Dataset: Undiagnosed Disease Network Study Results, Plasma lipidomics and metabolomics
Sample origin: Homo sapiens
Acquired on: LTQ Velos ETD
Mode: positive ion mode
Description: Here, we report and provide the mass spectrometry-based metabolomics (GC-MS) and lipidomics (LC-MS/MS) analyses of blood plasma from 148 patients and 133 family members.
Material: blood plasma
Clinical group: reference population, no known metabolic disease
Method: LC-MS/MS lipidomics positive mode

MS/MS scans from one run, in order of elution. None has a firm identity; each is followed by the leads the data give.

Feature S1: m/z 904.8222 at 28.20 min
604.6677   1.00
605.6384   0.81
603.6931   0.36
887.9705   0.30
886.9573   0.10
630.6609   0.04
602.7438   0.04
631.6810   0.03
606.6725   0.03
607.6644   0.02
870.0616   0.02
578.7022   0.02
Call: The ion is C57H108NO6+. The selected precursor is its M+2 isotope peak.

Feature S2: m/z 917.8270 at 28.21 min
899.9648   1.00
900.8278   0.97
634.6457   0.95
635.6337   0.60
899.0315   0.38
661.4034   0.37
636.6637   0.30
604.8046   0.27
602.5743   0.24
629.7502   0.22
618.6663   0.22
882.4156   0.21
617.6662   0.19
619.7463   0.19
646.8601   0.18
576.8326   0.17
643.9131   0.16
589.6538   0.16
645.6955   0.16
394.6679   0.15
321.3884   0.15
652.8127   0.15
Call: Tentative composition C57H109N2O6+. Another ion of the same compound would help confirm this.

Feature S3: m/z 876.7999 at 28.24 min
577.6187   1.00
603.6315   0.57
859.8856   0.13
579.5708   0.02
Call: Tentative composition C55H106NO6+. A better scan would help confirm this.

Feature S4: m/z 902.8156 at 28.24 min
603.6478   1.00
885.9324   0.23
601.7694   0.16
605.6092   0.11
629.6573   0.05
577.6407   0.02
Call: The ion is C57H108NO6+. A better scan would help confirm this.

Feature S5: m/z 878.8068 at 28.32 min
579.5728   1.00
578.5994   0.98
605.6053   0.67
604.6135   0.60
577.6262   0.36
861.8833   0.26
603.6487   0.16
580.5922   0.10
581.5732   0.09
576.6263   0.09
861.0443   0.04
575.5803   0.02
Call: Tentative composition C55H106NO6+.

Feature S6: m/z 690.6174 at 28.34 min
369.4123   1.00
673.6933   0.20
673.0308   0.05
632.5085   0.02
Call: Tentative composition C47H80NO2+. A better scan would help confirm this.

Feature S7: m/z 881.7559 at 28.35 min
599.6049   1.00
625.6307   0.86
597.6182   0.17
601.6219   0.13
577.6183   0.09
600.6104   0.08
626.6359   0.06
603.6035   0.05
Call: The ion is C55H102NaO6+. A better scan would help confirm this.

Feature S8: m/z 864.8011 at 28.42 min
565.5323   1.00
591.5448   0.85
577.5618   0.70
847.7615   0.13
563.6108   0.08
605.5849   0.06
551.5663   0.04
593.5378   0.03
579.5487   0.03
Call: Tentative composition C54H106NO6+.

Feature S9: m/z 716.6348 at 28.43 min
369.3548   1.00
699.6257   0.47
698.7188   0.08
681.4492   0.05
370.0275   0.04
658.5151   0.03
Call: Tentative composition C49H82NO2+. A better scan would help confirm this.

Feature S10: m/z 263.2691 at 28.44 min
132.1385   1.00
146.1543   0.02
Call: Tentative composition C14H35N2O2+.
Peaks:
  132.1385 = C7H18NO+

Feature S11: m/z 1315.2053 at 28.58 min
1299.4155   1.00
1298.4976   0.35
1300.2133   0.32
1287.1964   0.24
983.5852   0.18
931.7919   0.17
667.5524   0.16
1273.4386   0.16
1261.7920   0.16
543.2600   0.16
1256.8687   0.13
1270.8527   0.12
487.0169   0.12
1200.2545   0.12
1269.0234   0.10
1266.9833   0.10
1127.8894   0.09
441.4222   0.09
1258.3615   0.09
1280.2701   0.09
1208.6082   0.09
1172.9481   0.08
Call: The ion is C90H156NO4+. Another ion of the same compound would help confirm this. Much of the strong signal is not assigned to this ion.

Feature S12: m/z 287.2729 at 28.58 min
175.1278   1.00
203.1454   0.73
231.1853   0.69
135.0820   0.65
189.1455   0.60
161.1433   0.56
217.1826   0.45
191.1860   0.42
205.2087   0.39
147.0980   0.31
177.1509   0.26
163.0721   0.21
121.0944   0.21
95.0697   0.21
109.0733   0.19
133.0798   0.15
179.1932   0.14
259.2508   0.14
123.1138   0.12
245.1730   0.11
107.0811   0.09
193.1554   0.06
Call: The ion is C21H35+. A better scan would help confirm this. Much of the strong signal is not assigned to this ion.

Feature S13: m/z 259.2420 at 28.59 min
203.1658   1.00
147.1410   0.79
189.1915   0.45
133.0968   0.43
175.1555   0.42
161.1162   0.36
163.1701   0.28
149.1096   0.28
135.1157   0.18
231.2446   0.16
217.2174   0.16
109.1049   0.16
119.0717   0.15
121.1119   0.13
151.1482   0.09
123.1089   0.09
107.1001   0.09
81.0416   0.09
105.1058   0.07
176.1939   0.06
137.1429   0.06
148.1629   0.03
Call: The ion is C19H31+. A better scan would help confirm this. Much of the strong signal is not assigned to this ion.

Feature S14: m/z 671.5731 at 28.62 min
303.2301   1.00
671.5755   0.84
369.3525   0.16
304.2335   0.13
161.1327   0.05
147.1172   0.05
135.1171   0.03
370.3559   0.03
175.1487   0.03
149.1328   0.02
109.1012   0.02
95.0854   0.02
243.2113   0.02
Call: A weak lead: CE 18:2, C45H76O2, [M+Na]+.
Peaks:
  671.5755 = C45H76NaO2+ (precursor)
  369.3525 = C27H45+
  303.2301 = C18H32NaO2+
  161.1327 = C12H17+
  147.1172 = C11H15+

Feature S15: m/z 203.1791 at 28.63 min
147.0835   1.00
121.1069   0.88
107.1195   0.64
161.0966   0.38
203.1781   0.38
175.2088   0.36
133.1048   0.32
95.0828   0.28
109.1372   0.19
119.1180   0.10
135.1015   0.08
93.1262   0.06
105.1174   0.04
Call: Tentative composition C15H23+. A better scan would help confirm this. Much of the strong signal is not assigned to this ion.

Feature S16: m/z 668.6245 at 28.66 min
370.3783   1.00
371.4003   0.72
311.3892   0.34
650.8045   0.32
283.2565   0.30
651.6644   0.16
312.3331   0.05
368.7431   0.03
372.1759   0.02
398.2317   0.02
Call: Tentative composition C45H80NO2+. The selected precursor is its M+2 isotope peak.

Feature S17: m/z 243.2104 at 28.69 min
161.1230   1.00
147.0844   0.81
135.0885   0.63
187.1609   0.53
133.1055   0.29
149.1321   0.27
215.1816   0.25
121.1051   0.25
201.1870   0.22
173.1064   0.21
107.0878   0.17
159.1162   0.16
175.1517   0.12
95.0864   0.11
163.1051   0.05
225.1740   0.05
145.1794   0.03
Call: The ion is C18H27+. A better scan would help confirm this. Much of the strong signal is not assigned to this ion.

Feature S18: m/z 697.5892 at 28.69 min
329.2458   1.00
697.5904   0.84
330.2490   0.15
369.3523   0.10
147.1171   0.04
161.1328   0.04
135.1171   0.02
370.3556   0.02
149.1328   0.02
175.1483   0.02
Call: Likely formula C47H78O2 ([M+Na]+, ion C47H78NaO2+).
Peaks:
  697.5904 = C47H78NaO2+ (precursor)
  369.3523 = C27H45+
  329.2458 = C20H34NaO2+
  147.1171 = C11H15+

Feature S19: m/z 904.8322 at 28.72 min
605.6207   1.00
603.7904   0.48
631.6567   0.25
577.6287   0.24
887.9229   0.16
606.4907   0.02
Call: The ion is C57H110NO6+.

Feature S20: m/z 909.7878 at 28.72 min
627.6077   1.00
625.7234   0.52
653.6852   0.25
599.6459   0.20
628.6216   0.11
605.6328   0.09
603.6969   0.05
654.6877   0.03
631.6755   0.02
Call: Likely formula C57H106O6 ([M+Na]+, ion C57H106NaO6+). A better scan would help confirm this.

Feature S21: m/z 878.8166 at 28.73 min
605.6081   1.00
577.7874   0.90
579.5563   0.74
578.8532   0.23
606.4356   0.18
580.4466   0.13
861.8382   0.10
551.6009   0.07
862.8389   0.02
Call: Tentative composition C55H108NO6+. A better scan would help confirm this.

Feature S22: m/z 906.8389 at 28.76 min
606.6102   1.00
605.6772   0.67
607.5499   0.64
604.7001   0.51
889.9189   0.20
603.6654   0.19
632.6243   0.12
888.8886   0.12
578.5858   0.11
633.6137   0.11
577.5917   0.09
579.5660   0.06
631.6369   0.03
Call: Tentative composition C57H110NO6+. The selected precursor is its M+2 isotope peak.
